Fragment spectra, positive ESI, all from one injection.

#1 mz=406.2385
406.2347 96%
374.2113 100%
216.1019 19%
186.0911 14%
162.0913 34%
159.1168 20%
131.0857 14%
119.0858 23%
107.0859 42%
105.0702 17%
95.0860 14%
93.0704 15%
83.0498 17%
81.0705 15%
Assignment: Fragments with one fitting formula: 162.0913 C10H12NO+, 159.1168 C12H15+, 131.0857 C10H11+, 119.0858 C9H11+, 107.0859 C8H11+, 105.0702 C8H9+, 95.0860 C7H11+, 93.0704 C7H9+. Tentative formulas, best first: C26H32NO3+ (score 0.36, explains 87%). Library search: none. It comes off at 10.1 min.

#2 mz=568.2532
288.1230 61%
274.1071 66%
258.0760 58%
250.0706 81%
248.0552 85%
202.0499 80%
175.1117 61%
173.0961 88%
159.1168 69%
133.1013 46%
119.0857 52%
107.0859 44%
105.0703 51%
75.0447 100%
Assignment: Fragments with one fitting formula: 159.1168 C12H15+, 133.1013 C10H13+, 119.0857 C9H11+, 107.0859 C8H11+, 105.0703 C8H9+. Formula: undetermined. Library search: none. It comes off at 10.1 min.

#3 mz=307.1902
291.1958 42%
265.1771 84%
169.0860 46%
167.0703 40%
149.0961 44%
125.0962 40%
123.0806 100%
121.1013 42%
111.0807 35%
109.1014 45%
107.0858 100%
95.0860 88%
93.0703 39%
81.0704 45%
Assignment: Tentative formulas, best first: C18H27O4+ (score 0.80, explains 90%). If C18H27O4+: main product ions: 169.0860 C9H13O3+, 167.0703 C9H11O3+, 149.0961 C10H13O+, 125.0962 C8H13O+, 123.0806 C8H11O+, 121.1013 C9H13+, 111.0807 C7H11O+, 109.1014 C8H13+, 107.0858 C8H11+, 95.0860 C7H11+, 93.0703 C7H9+, 81.0704 C6H9+. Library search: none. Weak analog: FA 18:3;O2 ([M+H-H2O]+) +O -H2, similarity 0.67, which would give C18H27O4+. It comes off at 10.1 min.

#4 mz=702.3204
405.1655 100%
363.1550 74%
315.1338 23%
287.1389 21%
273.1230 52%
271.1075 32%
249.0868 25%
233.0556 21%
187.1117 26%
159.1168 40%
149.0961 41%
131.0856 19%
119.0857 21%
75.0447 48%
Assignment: Tentative formulas, best first: C39H45FN3O8+ (score 0.84, explains 94%). The first would be C39H44FN3O8 as [M+H]+. If C39H45FN3O8+: main product ions: 315.1338 C17H19N2O4+, 287.1389 C16H19N2O3+, 273.1230 C15H17N2O3+, 271.1075 C15H15N2O3+, 249.0868 C12H13N2O4+, 233.0556 C11H9N2O4+, 187.1117 C13H15O+, 159.1168 C12H15+, 149.0961 C10H13O+, 131.0856 C10H11+, 119.0857 C9H11+, 75.0447 C3H7O2+. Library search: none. It comes off at 10.1 min.

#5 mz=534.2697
266.1021 24% (C13H16NO5+)
206.0811 26% (C11H12NO3+)
167.0703 30% (C9H11O3+)
160.1202 57%
159.1169 82% (C12H15+)
133.1013 31% (C10H13+)
119.0858 31% (C9H11+)
111.0444 26% (C6H7O2+)
109.1016 24% (C8H13+)
108.0892 29%
107.0859 100% (C8H11+)
95.0860 67% (C7H11+)
93.0704 40% (C7H9+)
85.0654 56% (C5H9O+)
Assignment: Ion formula probably C28H40NO9+. Confidence 0.58. It comes off at 10.1 min.

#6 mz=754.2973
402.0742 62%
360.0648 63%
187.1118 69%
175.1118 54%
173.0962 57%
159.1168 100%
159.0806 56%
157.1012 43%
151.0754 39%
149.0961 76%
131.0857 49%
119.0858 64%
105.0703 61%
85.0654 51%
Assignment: Fragments with one fitting formula: 159.1168 C12H15+, 157.1012 C12H13+, 149.0961 C10H13O+, 131.0857 C10H11+, 119.0858 C9H11+, 105.0703 C8H9+, 85.0654 C5H9O+. Tentative formulas, best first: C42H48N3O6S2+ (score 0.08, explains 100%). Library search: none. It comes off at 10.1 min.

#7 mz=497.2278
421.2119 53% (C25H29N2O4+)
245.1284 59% (C14H17N2O2+)
219.1130 31% (C12H15N2O2+)
205.0973 27% (C11H13N2O2+)
175.1116 32% (C12H15O+)
159.1167 27% (C12H15+)
153.0658 44% (C7H9N2O2+)
151.0502 81% (C7H7N2O2+)
147.0804 74% (C10H11O+)
125.0711 41% (C6H9N2O+)
123.0555 47% (C6H7N2O+)
119.0857 100% (C9H11+)
107.0859 31% (C8H11+)
91.0547 35% (C7H7+)
Assignment: Ion formula probably C27H33N2O7+. Confidence 0.60. It comes off at 10.1 min.

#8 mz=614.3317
204.1382 12% (C13H18NO+)
187.1116 95% (C13H15O+)
172.0881 93% (C12H12O+•)
169.1010 22% (C13H13+)
159.1167 100% (C12H15+)
144.0933 18% (C11H12+•)
131.0856 26% (C10H11+)
129.0699 13% (C10H9+)
119.0857 11% (C9H11+)
117.0700 12% (C9H9+)
107.0858 25% (C8H11+)
105.0702 17% (C8H9+)
93.0703 17% (C7H9+)
91.0547 12% (C7H7+)
Assignment: Ion formula probably C34H48NO9+. Confidence 0.61. It comes off at 10.0 min.

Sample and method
Organism or sample type: Streptomyces sp. 11-1-2
Instrument: Q Exactive
Run details: genotype: wild type; time: 14 days; strain: 11-1-2; material: agar culture ethyl acetate extract; medium: yeast extract-malt extract-starch agar
Study: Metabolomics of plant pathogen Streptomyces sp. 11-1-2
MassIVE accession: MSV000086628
